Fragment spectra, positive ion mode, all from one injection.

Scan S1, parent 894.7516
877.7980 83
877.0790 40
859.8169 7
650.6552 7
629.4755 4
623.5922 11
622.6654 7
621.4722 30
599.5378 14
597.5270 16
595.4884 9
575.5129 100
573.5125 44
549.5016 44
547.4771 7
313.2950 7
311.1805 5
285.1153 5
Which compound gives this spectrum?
The ion is C57H100NO6+. RT 27.1 min.

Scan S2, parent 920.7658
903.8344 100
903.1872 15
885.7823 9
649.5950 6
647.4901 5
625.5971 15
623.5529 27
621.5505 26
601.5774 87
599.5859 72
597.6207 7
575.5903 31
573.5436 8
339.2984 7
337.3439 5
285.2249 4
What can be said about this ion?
Ion formula probably C59H102NO6+. RT 27.1 min.

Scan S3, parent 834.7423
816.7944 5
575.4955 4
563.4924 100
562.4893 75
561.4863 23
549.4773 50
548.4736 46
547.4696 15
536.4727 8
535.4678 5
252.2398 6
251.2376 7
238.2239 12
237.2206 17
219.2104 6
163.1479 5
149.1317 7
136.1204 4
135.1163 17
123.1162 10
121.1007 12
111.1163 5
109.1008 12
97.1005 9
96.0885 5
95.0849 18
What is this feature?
Ion formula probably C52H98NO6+. The selected precursor is its M+2 isotope peak. RT 27.1 min.

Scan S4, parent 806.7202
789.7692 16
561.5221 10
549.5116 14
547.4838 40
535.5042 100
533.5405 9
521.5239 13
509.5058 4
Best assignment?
Ion formula probably C50H96NO6+. RT 27.1 min.
Assigned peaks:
  m/z 535.5042 C35H67O3+
  m/z 561.5221 C37H69O3+

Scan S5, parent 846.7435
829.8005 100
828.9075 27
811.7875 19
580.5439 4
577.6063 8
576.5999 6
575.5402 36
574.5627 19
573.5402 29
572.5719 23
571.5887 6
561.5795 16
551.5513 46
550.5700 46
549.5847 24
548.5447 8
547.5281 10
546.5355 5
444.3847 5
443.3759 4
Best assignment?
Ion formula probably C53H98NO6+. The selected precursor is its M+2 isotope peak. RT 27.1 min.

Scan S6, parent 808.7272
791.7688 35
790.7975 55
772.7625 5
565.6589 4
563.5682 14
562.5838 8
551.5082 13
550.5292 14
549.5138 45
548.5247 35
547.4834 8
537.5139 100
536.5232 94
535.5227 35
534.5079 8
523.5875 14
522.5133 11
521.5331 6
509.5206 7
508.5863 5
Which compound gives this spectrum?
Ion formula probably C50H96NO6+. The selected precursor is its M+2 isotope peak. RT 27.1 min.

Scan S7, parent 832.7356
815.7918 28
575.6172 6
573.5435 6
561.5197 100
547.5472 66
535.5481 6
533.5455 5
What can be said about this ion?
Ion formula probably C52H98NO6+. RT 27.2 min.
Assigned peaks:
  m/z 561.5197 C37H69O3+
  m/z 573.5435 C35H73O5+

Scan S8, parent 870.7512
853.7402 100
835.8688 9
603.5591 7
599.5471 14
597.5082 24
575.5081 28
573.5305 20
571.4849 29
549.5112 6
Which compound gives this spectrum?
The ion is C55H100NO6+. RT 27.2 min.

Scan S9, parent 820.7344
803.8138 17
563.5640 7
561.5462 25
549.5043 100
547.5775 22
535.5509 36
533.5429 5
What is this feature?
Ion formula probably C51H98NO6+. A better scan would help confirm this. RT 27.2 min.

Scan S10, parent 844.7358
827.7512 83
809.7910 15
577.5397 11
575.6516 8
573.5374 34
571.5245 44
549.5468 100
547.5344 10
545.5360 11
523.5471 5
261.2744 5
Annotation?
Ion formula probably C53H98NO6+. RT 27.2 min.

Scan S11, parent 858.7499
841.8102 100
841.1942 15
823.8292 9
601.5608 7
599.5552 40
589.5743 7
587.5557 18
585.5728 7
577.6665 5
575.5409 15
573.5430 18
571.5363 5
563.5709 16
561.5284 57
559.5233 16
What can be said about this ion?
The ion is C54H100NO6+. A better scan would help confirm this. RT 27.3 min.

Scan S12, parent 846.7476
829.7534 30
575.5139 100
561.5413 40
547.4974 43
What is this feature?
Ion formula probably C53H100NO6+. A better scan would help confirm this. RT 27.3 min.

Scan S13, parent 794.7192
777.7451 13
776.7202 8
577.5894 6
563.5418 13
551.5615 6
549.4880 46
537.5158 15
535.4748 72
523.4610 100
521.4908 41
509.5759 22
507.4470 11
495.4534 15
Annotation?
The ion is C49H96NO6+. RT 27.3 min.

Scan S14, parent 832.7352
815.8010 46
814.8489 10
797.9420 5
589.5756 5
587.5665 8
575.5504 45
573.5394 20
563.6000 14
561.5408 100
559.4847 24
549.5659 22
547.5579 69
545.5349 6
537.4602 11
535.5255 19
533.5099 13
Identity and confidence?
Ion formula probably C52H98NO6+. RT 27.3 min.

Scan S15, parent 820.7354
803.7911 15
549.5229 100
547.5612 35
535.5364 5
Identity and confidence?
C51H98NO6+; most likely C51H94O6 as [M+NH4]+. No structure assigned. Class: Glycerolipids. RT 27.4 min.
Assigned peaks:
  m/z 549.5229 C36H69O3+

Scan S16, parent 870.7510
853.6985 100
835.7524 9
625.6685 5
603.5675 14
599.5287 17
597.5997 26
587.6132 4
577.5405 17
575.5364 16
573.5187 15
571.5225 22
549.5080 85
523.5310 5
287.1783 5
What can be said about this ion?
Ion formula probably C55H100NO6+. RT 27.4 min.

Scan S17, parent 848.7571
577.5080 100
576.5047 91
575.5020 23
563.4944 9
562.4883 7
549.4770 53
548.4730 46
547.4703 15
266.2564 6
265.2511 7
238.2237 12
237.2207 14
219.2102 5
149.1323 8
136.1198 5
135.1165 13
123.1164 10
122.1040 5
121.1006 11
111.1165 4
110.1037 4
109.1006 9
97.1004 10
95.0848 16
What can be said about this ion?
Ion formula probably C53H100NO6+. The selected precursor is its M+2 isotope peak. RT 27.4 min.

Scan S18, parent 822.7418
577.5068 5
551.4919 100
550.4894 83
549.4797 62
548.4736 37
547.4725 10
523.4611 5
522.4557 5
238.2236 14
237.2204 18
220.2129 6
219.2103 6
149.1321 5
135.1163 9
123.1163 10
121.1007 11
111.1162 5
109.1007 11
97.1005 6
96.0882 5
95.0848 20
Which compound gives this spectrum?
Ion formula probably C51H98NO6+. The selected precursor is its M+2 isotope peak. RT 27.4 min.

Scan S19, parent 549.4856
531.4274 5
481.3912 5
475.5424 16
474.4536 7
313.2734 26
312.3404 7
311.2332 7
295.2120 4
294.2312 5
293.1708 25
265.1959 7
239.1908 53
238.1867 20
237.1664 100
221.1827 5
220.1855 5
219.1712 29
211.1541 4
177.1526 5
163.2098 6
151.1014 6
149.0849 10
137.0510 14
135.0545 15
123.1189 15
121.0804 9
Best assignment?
The ion is C35H65O4+. A better scan would help confirm this. RT 27.4 min.

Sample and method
Source given for the study: soil microbial community
MS platform: LTQ Orbitrap Velos Pro
Preparation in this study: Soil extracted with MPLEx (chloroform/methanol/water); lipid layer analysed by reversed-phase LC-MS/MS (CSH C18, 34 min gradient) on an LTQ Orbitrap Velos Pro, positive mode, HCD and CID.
Sample: treatment: rewetting with water to 19% gravimetric water; material: arid grassland soil; method: LC-MS/MS positive mode, reversed-phase lipidomics; time: 90 min after wet-up
Data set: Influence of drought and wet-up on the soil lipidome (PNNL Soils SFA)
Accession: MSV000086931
